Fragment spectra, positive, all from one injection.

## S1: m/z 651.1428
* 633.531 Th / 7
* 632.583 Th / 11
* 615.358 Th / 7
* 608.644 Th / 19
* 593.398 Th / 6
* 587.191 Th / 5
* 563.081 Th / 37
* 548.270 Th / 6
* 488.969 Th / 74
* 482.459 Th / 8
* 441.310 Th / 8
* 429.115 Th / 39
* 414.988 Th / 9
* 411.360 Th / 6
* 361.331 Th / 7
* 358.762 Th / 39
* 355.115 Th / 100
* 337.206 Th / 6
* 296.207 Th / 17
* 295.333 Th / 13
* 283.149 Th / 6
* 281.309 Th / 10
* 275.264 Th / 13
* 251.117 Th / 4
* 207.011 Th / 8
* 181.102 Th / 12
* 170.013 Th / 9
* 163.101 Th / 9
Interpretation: Reads as siloxane background ion. A better scan would help confirm this. (p = 0.93). Retention time: 21.4 min.

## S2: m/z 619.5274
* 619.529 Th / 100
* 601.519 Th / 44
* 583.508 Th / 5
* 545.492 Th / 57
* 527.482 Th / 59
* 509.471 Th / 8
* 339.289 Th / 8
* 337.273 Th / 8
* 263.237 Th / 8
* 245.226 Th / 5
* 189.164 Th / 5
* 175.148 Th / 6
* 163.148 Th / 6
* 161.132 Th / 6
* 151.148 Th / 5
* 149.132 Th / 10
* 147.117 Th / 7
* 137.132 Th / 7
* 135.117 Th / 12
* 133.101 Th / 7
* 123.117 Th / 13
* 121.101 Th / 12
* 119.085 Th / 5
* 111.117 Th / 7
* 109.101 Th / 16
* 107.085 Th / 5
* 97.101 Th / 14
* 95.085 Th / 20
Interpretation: Ion C39H71O5+, likely [M+H]+ of C39H70O5; structure open. (p = 0.85). Retention time: 22.2 min.
Peak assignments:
- m/z 95.085 C7H11+
- m/z 97.101 C7H13+
- m/z 107.085 C8H11+
- m/z 109.101 C8H13+
- m/z 111.117 C8H15+
- m/z 119.085 C9H11+
- m/z 121.101 C9H13+
- m/z 123.117 C9H15+
- m/z 133.101 C10H13+
- m/z 135.117 C10H15+
- m/z 137.132 C10H17+
- m/z 147.117 C11H15+
- m/z 149.132 C11H17+
- m/z 151.148 C11H19+
- m/z 161.132 C12H17+
- m/z 163.148 C12H19+
- m/z 175.148 C13H19+
- m/z 189.164 C14H21+
- m/z 245.226 C18H29+
- m/z 263.237 C18H31O+
- m/z 337.273 C21H37O3+
- m/z 339.289 C21H39O3+
- m/z 509.471 C36H61O+
- m/z 527.482 C36H63O2+ (C3H8O3 lost)
- m/z 545.492 C36H65O3+ (C3H6O2 lost)
- m/z 583.508 C39H67O3+ (2 H2O lost)
- m/z 601.519 C39H69O4+ (H2O lost)
- m/z 619.529 C39H71O5+ precursor

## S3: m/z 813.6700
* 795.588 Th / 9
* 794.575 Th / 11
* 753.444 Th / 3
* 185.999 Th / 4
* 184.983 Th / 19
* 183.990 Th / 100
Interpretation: Ion formula probably C47H92N2O6P+. The selected precursor is its M+2 isotope peak. Retention time: 21.9 min.

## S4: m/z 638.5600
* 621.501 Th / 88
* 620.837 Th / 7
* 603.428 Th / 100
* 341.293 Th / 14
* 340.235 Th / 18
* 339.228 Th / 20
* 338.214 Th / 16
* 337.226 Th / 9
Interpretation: Ion formula probably C39H74NO5+. The selected precursor is its M+2 isotope peak. Retention time: 22.2 min.

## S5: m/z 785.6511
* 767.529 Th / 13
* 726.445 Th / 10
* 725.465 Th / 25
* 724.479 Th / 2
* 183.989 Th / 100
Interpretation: Ion formula probably C45H90N2O6P+. A better scan would help confirm this. Retention time: 22.3 min.

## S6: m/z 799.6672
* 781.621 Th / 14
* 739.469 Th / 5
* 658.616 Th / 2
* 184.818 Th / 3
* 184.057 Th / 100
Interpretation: Ion formula probably C46H92N2O6P+. A better scan would help confirm this. Much of the strong signal is not assigned to this ion. Retention time: 22.8 min.

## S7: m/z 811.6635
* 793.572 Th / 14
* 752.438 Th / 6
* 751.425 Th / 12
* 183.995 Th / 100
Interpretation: Likely the lipid SM 42:3;O2 (C47H91N2O6P, [M+H]+). A better scan would help confirm this. (p = 0.87). Retention time: 21.9 min.

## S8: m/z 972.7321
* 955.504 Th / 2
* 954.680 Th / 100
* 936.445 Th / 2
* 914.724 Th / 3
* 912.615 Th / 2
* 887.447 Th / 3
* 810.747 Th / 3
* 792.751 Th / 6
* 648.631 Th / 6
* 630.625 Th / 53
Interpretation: Ion formula probably C54H102NO13+. Much of the strong signal is not assigned to this ion. Retention time: 22.8 min.

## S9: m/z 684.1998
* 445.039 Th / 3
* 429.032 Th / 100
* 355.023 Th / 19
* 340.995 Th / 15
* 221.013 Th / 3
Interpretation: Reads as siloxane background ion. A better scan would help confirm this. (p = 0.93). Retention time: 21.5 min.

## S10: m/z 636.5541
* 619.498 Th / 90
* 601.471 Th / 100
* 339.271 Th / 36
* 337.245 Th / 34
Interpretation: Ion formula probably C39H74NO5+. A better scan would help confirm this. Much of the strong signal is not assigned to this ion. Retention time: 22.2 min.

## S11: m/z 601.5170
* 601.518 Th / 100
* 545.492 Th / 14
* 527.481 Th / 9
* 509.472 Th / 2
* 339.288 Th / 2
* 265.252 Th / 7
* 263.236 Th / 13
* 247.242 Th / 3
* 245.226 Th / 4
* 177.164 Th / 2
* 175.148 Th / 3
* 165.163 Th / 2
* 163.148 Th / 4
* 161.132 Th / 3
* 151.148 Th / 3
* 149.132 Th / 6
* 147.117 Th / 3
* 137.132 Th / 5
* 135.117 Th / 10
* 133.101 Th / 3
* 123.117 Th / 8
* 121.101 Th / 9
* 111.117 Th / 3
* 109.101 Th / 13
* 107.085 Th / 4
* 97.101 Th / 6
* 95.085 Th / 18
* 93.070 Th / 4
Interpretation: Ion formula probably C39H69O4+. (p = 0.85). Retention time: 22.2 min.
Peak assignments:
- m/z 93.070 C7H9+
- m/z 95.085 C7H11+
- m/z 97.101 C7H13+
- m/z 107.085 C8H11+
- m/z 109.101 C8H13+
- m/z 111.117 C8H15+
- m/z 121.101 C9H13+
- m/z 123.117 C9H15+
- m/z 133.101 C10H13+
- m/z 135.117 C10H15+
- m/z 137.132 C10H17+
- m/z 147.117 C11H15+
- m/z 149.132 C11H17+
- m/z 151.148 C11H19+
- m/z 161.132 C12H17+
- m/z 163.148 C12H19+
- m/z 165.163 C12H21+
- m/z 175.148 C13H19+
- m/z 177.164 C13H21+
- m/z 245.226 C18H29+
- m/z 247.242 C18H31+
- m/z 263.236 C18H31O+
- m/z 265.252 C18H33O+
- m/z 339.288 C21H39O3+
- m/z 509.472 C36H61O+ (C3H8O3 lost)
- m/z 527.481 C36H63O2+ (C3H6O2 lost)
- m/z 545.492 C36H65O3+ (C3H4O lost)
- m/z 601.518 C39H69O4+ precursor

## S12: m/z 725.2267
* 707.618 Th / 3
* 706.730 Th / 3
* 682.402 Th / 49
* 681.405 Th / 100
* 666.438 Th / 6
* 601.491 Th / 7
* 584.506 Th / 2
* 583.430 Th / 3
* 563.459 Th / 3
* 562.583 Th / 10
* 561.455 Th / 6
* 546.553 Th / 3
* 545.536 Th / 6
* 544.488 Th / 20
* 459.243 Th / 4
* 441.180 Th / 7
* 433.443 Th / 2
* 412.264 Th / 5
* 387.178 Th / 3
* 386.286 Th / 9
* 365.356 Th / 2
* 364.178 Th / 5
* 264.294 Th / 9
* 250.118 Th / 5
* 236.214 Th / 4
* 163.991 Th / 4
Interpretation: Ion formula probably C33H41O18+. A better scan would help confirm this. Much of the strong signal is not assigned to this ion. Retention time: 21.5 min.

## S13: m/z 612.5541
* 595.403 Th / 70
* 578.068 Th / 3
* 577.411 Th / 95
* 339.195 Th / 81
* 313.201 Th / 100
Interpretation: Ion formula probably C37H74NO5+. Retention time: 23.1 min.

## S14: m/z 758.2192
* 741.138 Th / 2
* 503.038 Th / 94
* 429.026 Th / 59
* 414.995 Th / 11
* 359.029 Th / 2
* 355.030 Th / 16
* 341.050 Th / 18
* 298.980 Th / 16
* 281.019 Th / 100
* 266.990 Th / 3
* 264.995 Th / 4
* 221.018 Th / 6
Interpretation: Reads as siloxane background ion. A better scan would help confirm this. (p = 0.93). Retention time: 22.6 min.

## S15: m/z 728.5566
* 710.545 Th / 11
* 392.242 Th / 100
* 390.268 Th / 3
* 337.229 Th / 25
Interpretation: Ion formula probably C41H79NO7P+. Retention time: 21.8 min.

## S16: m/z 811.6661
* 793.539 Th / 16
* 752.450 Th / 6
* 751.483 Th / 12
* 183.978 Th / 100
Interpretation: Ion formula probably C47H92N2O6P+. A better scan would help confirm this. Much of the strong signal is not assigned to this ion. Retention time: 22.3 min.

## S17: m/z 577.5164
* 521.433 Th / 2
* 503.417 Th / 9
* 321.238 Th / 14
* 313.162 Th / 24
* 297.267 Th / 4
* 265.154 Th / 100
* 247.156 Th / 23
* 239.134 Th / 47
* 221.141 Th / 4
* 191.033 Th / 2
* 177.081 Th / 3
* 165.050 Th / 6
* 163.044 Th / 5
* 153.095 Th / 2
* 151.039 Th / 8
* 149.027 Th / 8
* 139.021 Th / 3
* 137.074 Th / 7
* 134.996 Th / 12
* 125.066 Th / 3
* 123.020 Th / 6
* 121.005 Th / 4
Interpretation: Composition C37H69O4+; not identified further. A better scan would help confirm this. Much of the strong signal is not assigned to this ion. Retention time: 23.0 min.

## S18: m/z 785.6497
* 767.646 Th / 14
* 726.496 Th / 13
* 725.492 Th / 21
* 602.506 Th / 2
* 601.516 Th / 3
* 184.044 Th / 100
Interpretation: Tentatively the lipid SM 40:2;O2 (C45H89N2O6P, [M+H]+). A better scan would help confirm this. (p = 0.64). Retention time: 21.7 min.

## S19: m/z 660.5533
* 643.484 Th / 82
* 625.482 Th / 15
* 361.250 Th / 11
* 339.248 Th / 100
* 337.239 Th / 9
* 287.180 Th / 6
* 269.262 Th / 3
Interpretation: Composition C41H74NO5+; not identified further. A better scan would help confirm this. Much of the strong signal is not assigned to this ion. Retention time: 21.9 min.

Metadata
Organism or sample type: Homo sapiens
Acquired on: LTQ Velos ETD
Study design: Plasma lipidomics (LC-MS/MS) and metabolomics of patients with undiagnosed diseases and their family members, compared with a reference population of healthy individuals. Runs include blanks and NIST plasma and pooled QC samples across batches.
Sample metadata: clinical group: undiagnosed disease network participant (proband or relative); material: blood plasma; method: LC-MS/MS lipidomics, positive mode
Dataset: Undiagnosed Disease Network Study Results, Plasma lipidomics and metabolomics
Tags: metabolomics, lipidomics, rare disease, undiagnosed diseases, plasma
